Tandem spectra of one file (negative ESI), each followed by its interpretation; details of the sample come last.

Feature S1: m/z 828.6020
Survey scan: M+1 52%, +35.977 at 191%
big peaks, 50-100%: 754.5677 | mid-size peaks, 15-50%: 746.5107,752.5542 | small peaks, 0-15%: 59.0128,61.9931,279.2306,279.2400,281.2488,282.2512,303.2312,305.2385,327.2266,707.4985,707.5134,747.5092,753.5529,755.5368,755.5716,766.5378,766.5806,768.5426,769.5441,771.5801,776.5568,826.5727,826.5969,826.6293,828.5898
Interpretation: Tentative composition C46H85NO9P-. What was isolated is the M+2 isotope of that ion. RT = 141 s

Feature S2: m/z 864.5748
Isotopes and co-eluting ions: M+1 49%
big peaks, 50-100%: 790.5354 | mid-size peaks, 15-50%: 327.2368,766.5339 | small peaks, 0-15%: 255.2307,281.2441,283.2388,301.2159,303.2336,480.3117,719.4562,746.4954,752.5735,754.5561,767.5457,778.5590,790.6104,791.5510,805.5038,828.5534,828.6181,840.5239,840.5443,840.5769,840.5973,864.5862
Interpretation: Likely the lipid PC 38:6 (C46H80NO8P, [M+CH3COO]-). A better scan would help confirm this. RT = 141 s.
Annotated peaks: 303.2336: C20H31O2- | 766.5339: C43H77NO8P- loss of C5H6O2 | 790.5354: C45H77NO8P- loss of C3H6O2 | 864.5862: C48H83NO10P- precursor

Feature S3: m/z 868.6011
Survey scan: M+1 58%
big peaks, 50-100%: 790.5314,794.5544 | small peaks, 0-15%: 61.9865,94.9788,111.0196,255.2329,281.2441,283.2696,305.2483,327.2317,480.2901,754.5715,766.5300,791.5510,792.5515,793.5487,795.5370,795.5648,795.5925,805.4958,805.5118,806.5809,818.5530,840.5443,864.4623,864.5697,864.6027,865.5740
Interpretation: Composition C48H87NO10P-; not identified further. A better scan would help confirm this. RT = 141 s

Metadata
Organism or sample type: Homo sapiens
Mass spectrometer: ABI Sciex 6600 TripleTOF
Preparation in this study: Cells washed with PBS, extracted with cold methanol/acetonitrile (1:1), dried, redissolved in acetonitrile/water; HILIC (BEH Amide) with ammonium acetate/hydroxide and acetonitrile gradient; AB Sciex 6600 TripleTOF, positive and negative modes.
Material: Cultured cells
Strain: PLC/PRF/5 (PLC) hepatocellular carcinoma cell line
Genotype: wild type
Sample: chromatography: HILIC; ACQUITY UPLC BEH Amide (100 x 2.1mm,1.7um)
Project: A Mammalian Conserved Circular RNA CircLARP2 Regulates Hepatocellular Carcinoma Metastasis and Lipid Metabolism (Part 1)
